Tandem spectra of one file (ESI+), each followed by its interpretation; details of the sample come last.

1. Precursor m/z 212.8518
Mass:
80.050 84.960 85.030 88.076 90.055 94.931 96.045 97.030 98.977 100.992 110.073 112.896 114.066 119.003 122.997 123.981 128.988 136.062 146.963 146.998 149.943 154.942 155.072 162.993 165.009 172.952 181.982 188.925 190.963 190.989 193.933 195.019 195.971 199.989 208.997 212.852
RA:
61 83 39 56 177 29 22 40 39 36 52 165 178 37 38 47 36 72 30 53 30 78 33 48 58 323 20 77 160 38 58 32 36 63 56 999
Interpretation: Unknown. Elutes at 0.3 min.

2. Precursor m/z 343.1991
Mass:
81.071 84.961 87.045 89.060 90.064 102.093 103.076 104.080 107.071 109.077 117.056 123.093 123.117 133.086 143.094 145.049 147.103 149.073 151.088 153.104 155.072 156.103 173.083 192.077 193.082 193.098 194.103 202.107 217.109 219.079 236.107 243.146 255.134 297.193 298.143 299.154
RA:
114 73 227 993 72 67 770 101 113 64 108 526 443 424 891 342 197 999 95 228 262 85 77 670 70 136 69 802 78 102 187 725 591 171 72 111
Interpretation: Losses from the precursor: CH2O2 to 297.193. Low-mass fragments fit 156.103 C8H14NO2+, 153.104 C8H13N2O+, 123.093 C7H11N2+, 109.077 C6H9N2+, 102.093 C5H12NO+, 89.060 C4H9O2+, 87.045 C4H7O2+, 81.071 C6H9+. Often a marker: 89.060 (polyethylene glycol unit); isomers are possible. Formula candidates: C15H27N4O5+ (score 0.24, explains 97%). Elutes at 2.2 min.

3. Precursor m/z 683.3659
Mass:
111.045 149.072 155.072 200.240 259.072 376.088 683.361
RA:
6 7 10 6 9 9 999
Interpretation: Ion formula probably C30H60KO14+. This ion alone may not settle the call. (p = 0.69). Elutes at 4.0 min.
Peak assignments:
  683.361: C30H60KO14+ (precursor)
  259.072: C13H16KO3+
  149.072: C8H14K+
  111.045: C6H7O2+

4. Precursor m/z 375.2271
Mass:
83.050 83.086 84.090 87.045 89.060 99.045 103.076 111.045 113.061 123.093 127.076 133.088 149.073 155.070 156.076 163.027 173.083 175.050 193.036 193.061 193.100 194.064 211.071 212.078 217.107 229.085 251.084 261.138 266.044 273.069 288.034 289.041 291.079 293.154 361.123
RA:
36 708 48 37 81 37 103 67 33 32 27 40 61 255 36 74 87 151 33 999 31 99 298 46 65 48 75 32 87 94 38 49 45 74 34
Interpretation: Low-mass fragments fit 89.060 C4H9O2+, 83.086 C6H11+. Formula candidates: C21H31N2O4+ (score 0.21, explains 71%). Elutes at 4.2 min.

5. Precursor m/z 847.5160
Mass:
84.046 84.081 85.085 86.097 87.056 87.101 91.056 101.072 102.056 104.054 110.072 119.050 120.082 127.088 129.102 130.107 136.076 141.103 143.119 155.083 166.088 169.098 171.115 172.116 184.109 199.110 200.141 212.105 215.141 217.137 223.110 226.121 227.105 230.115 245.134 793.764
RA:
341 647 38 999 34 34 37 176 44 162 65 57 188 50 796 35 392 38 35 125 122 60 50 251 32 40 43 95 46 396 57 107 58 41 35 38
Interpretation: Low-mass fragments fit 127.088 C6H11N2O+, 101.072 C4H9N2O+, 86.097 C5H12N+, 84.081 C5H10N+, 84.046 C4H6NO+. Often a marker: 86.097 (leucine or isoleucine immonium), 84.081 (lysine or pipecolate immonium), 84.046 (glutamate or glutamine fragment); isomers are possible. Elutes at 11.1 min.

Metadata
Organism or sample type: Homo sapiens
Acquired on: Q Exactive
Preparation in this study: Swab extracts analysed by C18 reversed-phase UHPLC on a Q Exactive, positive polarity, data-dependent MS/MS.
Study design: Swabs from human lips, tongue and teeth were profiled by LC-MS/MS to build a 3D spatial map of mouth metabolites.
Method: C18 RP-UHPLC, Q Exactive, positive mode
Material: mouth swab
Data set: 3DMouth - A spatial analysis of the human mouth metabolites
Keywords: Human, Swab, Mouth, Teeth
MassIVE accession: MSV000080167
